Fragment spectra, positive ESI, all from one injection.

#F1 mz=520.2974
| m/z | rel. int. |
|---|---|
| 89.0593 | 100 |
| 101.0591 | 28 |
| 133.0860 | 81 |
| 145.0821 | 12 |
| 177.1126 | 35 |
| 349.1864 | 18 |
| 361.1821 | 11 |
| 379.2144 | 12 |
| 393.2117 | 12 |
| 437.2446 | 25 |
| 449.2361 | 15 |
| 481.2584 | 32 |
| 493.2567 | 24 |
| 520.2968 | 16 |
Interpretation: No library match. Formula: undetermined. Low-mass fragments fit 133.0860 C6H13O3+, 89.0593 C4H9O2+. Often a marker: 133.0860 (polyethylene glycol unit), 89.0593 (polyethylene glycol unit); isomers are possible. tR 3.2 min.

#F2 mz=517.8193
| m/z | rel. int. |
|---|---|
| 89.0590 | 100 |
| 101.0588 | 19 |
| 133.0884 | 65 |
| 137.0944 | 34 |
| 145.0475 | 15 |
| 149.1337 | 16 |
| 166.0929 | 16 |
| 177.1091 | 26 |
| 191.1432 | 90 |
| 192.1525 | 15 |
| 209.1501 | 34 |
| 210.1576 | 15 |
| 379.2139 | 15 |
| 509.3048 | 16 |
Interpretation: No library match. Formula: undetermined. Low-mass fragments fit 89.0590 C4H9O2+. Often a marker: 89.0590 (polyethylene glycol unit); isomers are possible. tR 3.2 min.

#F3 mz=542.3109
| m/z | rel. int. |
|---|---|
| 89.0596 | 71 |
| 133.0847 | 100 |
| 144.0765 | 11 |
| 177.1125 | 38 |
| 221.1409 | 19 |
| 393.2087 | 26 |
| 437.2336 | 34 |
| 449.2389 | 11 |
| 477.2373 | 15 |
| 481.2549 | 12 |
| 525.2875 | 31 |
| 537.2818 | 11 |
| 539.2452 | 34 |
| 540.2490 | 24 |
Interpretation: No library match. Candidate ion formulas, none certain: C24H41FN7O6+ (72% of fragment height). Low-mass fragments fit 144.0765 C5H10N3O2+, 89.0596 C4H9O2+. Often a marker: 89.0596 (polyethylene glycol unit); isomers are possible. tR 3.2 min.

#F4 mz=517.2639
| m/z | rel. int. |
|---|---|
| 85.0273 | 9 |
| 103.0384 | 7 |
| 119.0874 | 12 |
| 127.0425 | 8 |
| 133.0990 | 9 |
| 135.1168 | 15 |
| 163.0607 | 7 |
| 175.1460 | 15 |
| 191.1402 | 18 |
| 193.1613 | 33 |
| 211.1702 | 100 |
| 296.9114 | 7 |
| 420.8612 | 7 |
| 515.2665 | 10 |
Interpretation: Ion formula probably C25H41O11+. tR 3.2 min.

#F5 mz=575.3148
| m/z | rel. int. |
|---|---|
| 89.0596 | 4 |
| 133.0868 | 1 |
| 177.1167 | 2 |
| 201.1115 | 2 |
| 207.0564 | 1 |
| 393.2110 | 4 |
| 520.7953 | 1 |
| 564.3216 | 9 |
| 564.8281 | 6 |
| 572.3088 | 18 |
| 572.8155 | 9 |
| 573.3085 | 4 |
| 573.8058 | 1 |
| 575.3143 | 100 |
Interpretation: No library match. Formula: undetermined. Low-mass fragments fit 89.0596 C4H9O2+. Often a marker: 89.0596 (polyethylene glycol unit); isomers are possible. tR 3.3 min.

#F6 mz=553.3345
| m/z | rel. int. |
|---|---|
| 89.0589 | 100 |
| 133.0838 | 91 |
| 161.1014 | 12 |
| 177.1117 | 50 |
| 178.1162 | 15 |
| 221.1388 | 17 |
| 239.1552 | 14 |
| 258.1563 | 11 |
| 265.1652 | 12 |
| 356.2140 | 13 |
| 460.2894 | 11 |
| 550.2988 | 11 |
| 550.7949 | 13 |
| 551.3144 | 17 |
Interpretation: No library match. Formula: undetermined. Low-mass fragments fit 89.0589 C4H9O2+. Often a marker: 89.0589 (polyethylene glycol unit); isomers are possible. tR 3.3 min.

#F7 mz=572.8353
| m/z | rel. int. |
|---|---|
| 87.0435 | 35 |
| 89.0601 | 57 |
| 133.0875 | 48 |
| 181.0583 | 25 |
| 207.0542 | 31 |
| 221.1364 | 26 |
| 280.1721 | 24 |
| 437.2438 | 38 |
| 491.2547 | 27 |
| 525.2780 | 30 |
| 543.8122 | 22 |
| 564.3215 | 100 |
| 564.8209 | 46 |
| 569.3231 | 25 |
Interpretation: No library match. Formula: undetermined. Low-mass fragments fit 89.0601 C4H9O2+, 87.0435 C4H7O2+. Often a marker: 89.0601 (polyethylene glycol unit); isomers are possible. tR 3.3 min.

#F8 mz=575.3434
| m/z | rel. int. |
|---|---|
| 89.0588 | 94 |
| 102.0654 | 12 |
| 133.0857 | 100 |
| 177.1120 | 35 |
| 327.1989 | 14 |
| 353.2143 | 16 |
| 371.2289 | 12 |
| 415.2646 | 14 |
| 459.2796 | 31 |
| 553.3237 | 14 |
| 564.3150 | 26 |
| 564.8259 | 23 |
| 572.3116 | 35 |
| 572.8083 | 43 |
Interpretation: Ion formula probably C29H51O11+. tR 3.3 min.

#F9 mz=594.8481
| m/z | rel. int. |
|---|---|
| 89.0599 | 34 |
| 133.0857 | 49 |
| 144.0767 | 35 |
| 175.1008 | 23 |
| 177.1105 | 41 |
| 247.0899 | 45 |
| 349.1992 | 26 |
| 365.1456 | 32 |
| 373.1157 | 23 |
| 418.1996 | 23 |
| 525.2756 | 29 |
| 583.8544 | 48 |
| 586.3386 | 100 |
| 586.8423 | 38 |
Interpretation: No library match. Formula: undetermined. Low-mass fragments fit 144.0767 C5H10N3O2+, 133.0857 C6H13O3+, 89.0599 C4H9O2+. Often a marker: 133.0857 (polyethylene glycol unit), 89.0599 (polyethylene glycol unit); isomers are possible. tR 3.3 min.

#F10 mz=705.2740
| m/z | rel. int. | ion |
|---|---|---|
| 137.0599 | 8 | C8H9O2+ |
| 155.0706 | 12 | C8H11O3+ |
| 181.0490 | 100 | C9H9O4+ |
| 181.0797 | 10 |  |
| 182.0512 | 13 |  |
| 199.0565 | 12 |  |
| 267.1242 | 7 |  |
| 325.0882 | 10 |  |
| 335.1732 | 7 |  |
| 343.1021 | 26 | C15H19O9+ |
| 344.1216 | 10 |  |
| 394.2395 | 8 |  |
| 411.9776 | 8 |  |
| 644.0099 | 31 |  |
Interpretation: Ion formula probably C35H45O15+. This scan alone may not settle the call. Confidence 0.78. tR 3.3 min.

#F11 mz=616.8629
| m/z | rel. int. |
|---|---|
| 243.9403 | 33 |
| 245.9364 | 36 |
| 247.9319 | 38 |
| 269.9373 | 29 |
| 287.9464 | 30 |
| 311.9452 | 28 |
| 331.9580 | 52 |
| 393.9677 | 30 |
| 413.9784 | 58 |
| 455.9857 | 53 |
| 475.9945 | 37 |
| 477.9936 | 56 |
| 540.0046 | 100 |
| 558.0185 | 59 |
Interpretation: Likely inorganic or metal-containing ion. Confidence 0.80. tR 3.3 min.

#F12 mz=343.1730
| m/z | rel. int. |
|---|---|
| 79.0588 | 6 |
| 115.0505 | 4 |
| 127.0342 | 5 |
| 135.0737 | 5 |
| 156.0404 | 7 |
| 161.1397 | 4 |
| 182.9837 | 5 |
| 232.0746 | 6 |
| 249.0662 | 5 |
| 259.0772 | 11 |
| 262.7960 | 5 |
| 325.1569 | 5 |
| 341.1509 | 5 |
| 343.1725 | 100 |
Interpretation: Ion formula C15H28NaO7+; adduct and structure open. Another ion of the same compound would help confirm this. tR 3.4 min.

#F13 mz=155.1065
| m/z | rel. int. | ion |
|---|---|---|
| 85.0274 | 39 | C4H5O2+ (C5H10 lost) |
| 91.0528 | 9 |  |
| 93.0700 | 17 | C7H9+ (C2H6O2 lost) |
| 95.0857 | 72 | C7H11+ (C2H4O2 lost) |
| 99.0449 | 20 |  |
| 99.0800 | 11 | C6H11O+ (C3H4O lost) |
| 100.0806 | 7 |  |
| 101.0656 | 8 |  |
| 109.1012 | 79 | C8H13+ (CH2O2 lost) |
| 119.0841 | 37 |  |
| 137.0952 | 40 | C9H13O+ (H2O lost) |
| 138.1030 | 14 |  |
| 140.9501 | 7 |  |
| 155.1065 | 100 | C9H15O2+ precursor |
Interpretation: C9H15O2+; most likely C9H14O2 as [M+H]+. No structure assigned. This scan alone may not settle the call. Confidence 0.92. tR 3.4 min.
Structure candidates for C9H14O2 [M+H]+, most likely first: Octahydrocoumarin, trans-(-)-, O=C1CCC2CCCCC2O1 0.30; 5-pent-1-enyloxolan-2-one, CCCC=CC1CCC(=O)O1 0.16; 5-(3-methylbut-1-enyl)oxolan-2-one, CC(C)C=CC1CCC(=O)O1 0.04; 5-(2,2-dimethylcyclopropyl)oxolan-2-one, CC1(C)CC1C1CCC(=O)O1 0.03; other 0.47

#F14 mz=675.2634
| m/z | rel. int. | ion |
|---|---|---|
| 111.0433 | 7 | C6H7O2+ |
| 137.0576 | 13 |  |
| 151.0386 | 100 | C8H7O3+ |
| 181.0491 | 40 | C9H9O4+ |
| 182.0530 | 10 |  |
| 189.0937 | 5 |  |
| 295.0787 | 5 |  |
| 313.0932 | 36 |  |
| 314.0968 | 8 |  |
| 327.1537 | 5 |  |
| 331.1601 | 6 | C12H27O10+ |
| 343.1065 | 8 |  |
| 345.1680 | 5 | C20H25O5+ |
| 351.2155 | 6 | C20H31O5+ |
Interpretation: Ion formula probably C34H43O14+. This scan alone may not settle the call. Confidence 0.85. tR 3.4 min.
Structure candidates for C34H42O14 [M+H]+, most likely first: COc1cc(CC(CO)C(CO)Cc2ccc(OC3OC(COC(=O)c4ccc(O)c(OC)c4)C(O)C(O)C3O)c(OC)c2)ccc1O 0.15; other 0.85

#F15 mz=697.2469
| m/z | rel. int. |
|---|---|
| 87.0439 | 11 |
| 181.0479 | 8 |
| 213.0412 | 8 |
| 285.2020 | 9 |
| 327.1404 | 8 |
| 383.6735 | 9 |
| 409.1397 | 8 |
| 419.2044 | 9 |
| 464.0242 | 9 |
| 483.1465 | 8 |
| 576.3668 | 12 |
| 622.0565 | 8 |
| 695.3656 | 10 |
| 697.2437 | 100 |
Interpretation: Ion formula C34H42NaO14+; adduct and structure open. Another ion of the same compound would help confirm this. tR 3.4 min.

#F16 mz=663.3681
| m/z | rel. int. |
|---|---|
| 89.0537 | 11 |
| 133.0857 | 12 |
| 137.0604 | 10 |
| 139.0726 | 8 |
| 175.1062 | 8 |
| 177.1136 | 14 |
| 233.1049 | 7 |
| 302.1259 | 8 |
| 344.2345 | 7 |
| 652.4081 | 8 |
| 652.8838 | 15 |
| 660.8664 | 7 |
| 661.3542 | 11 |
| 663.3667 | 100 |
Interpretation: Ion formula probably C34H56NaO11+. Another ion of the same compound would help confirm this. tR 3.4 min.

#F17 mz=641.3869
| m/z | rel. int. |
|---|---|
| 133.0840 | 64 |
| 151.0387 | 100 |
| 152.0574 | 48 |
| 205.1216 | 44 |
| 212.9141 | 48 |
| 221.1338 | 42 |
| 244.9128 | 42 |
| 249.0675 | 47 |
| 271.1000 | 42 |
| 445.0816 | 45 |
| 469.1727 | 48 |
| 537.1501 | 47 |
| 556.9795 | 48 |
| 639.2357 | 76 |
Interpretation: Ion formula probably C34H57O11+. This scan alone may not settle the call. Much of the strong signal is not assigned to this ion. tR 3.4 min.

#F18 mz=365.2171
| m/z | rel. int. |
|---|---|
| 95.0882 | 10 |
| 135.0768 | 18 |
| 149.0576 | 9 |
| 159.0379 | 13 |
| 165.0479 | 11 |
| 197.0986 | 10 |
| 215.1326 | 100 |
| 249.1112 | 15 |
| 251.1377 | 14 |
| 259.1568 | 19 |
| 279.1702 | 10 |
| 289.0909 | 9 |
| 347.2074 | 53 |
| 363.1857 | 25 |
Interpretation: Ion formula C17H33O8+; adduct and structure open. This scan alone may not settle the call. Much of the strong signal is not assigned to this ion. tR 3.4 min.

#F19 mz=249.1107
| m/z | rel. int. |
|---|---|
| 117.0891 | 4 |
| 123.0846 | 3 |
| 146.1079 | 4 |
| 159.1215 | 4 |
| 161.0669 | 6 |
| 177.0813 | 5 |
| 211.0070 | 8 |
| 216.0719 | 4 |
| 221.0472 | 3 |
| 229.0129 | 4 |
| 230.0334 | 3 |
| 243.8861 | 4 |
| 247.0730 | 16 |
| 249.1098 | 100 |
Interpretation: Ion formula probably C12H18NaO4+. This scan alone may not settle the call. tR 3.5 min.

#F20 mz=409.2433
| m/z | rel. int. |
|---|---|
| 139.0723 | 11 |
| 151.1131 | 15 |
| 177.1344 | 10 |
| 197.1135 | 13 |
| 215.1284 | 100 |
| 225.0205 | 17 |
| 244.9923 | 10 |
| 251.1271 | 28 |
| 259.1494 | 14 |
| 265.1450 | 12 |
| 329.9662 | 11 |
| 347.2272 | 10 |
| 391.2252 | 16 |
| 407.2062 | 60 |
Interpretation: Ion formula C19H37O9+; adduct and structure open. This scan alone may not settle the call. Much of the strong signal is not assigned to this ion. tR 3.5 min.

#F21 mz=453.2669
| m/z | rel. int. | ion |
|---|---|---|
| 197.1198 | 8 |  |
| 215.1282 | 100 | C11H19O4+ |
| 251.1806 | 7 |  |
| 287.0394 | 8 |  |
| 299.1150 | 8 |  |
| 396.2260 | 8 |  |
| 407.2435 | 7 |  |
| 424.1665 | 7 |  |
| 434.2475 | 7 |  |
| 435.2683 | 14 |  |
| 436.2577 | 15 |  |
| 437.2036 | 8 |  |
| 451.2688 | 25 |  |
| 453.2718 | 15 | C21H41O10+ precursor |
Interpretation: Ion formula probably C21H41O10+. This scan alone may not settle the call. Confidence 0.71. tR 3.6 min.
Structure candidates for C21H40O10 [M+H]+, most likely first: O=C(O)CCCCCCCC(=O)OCCOCCOCCOCCOCCOCCO (in silico) 0.13; other 0.87

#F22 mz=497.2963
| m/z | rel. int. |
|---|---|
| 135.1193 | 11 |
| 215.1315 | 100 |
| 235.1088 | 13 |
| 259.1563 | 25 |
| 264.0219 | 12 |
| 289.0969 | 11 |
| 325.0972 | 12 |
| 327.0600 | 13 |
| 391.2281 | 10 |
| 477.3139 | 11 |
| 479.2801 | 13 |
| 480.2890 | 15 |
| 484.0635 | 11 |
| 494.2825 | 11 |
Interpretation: Ion formula probably C23H45O11+. This scan alone may not settle the call. Much of the strong signal is not assigned to this ion. tR 3.6 min.

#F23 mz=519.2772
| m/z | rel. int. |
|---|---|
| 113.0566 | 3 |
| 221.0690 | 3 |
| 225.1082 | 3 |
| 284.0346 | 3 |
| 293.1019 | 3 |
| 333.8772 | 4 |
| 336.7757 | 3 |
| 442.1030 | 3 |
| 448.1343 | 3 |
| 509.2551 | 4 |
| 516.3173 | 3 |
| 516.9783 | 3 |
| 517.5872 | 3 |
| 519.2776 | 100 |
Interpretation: Ion formula C23H44NaO11+; adduct and structure open. Another ion of the same compound would help confirm this. tR 3.7 min.

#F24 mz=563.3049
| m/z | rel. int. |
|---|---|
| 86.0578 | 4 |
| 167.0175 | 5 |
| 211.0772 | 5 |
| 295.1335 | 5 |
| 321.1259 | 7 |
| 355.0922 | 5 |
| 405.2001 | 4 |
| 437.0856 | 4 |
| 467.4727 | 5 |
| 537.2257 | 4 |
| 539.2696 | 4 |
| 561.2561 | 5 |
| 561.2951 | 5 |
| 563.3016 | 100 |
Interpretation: Ion formula probably C25H48NaO12+. Another ion of the same compound would help confirm this. tR 3.7 min.

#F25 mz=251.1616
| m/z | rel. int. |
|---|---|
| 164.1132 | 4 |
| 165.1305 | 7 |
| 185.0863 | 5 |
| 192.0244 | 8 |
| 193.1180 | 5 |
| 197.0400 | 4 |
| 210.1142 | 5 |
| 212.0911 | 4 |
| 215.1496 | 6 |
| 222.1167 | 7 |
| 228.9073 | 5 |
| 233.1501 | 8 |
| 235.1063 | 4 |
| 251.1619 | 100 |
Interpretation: Ion formula probably C13H24NaO3+. This scan alone may not settle the call. tR 3.7 min.

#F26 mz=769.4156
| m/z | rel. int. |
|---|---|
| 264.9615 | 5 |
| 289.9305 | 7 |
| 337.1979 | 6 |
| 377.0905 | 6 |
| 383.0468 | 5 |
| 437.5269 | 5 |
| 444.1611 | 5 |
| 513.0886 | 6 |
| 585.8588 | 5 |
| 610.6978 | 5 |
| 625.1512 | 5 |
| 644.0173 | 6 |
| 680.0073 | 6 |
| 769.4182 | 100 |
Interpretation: Ion formula probably C34H66NaO17+. Another ion of the same compound would help confirm this. tR 3.7 min.

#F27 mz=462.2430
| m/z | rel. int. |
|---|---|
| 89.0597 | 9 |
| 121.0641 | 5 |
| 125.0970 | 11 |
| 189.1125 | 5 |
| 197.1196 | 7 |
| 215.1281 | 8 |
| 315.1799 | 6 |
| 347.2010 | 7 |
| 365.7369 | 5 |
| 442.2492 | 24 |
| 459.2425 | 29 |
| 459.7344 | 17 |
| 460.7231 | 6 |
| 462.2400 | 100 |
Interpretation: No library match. Formula: undetermined. Low-mass fragments fit 89.0597 C4H9O2+. Often a marker: 89.0597 (polyethylene glycol unit); isomers are possible. tR 3.8 min.

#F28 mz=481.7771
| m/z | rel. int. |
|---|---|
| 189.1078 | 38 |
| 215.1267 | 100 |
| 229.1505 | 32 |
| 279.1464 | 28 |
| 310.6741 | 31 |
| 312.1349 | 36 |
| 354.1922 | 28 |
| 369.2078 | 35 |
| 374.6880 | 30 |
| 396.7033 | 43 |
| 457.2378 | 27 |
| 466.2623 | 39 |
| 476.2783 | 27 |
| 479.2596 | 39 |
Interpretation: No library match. Formula: undetermined. tR 3.8 min.

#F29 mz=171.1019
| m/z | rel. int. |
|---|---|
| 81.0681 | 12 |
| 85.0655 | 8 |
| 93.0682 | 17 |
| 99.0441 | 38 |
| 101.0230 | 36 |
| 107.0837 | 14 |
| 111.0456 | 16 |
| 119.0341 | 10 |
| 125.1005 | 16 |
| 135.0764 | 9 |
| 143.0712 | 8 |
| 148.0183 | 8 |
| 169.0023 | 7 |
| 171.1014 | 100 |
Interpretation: C9H15O3+; most likely C9H14O3 as [M+H]+. No structure assigned. tR 3.9 min.
